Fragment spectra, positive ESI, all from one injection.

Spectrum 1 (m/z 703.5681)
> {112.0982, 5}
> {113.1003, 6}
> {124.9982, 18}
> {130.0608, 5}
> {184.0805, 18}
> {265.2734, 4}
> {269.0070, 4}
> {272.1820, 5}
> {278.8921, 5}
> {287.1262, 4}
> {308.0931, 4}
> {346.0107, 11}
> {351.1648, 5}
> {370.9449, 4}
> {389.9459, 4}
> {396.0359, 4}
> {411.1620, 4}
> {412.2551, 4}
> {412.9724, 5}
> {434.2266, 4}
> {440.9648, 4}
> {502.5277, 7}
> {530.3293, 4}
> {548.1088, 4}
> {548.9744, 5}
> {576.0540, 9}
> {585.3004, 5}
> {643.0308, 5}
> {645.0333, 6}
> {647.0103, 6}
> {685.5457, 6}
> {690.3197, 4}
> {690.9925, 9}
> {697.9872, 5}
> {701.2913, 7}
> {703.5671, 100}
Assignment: Best ion formula, uncertain: C39H80N2O6P+. It comes off at 449 s.

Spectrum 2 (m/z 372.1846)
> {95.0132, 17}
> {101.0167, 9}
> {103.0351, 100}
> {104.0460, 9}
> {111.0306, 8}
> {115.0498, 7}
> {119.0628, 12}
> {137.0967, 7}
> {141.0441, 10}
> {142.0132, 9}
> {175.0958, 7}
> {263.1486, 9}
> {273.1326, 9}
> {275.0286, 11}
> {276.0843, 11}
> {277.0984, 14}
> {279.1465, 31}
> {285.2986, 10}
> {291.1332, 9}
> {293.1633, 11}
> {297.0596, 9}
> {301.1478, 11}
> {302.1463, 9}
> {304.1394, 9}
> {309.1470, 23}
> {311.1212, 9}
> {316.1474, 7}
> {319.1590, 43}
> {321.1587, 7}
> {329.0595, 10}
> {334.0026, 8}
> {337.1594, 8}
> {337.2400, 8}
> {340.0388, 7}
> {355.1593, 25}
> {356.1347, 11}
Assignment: Neutral losses: NH3 to 355.1593. Fragments with one fitting formula: 142.0132 C5H4NO4+, 141.0441 C9H5N2+, 95.0132 C5H3O2+. It comes off at 458 s.

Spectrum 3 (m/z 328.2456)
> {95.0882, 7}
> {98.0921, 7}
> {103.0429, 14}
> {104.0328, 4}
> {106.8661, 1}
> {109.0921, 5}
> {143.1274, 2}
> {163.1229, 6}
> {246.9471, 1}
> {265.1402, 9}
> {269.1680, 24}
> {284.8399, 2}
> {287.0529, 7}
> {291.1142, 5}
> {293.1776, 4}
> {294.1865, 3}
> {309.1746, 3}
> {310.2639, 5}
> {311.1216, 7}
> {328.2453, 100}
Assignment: Fragments with one fitting formula: 143.1274 C6H15N4+, 104.0328 C3H6NO3+. It comes off at 475 s.

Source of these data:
Organism or sample type: Homo sapiens
Instrument: micrOTOF-Q II
Data set: Study on the metabolomics and lipidomics approach of cells infected by SARS-CoV-2 virus
MassIVE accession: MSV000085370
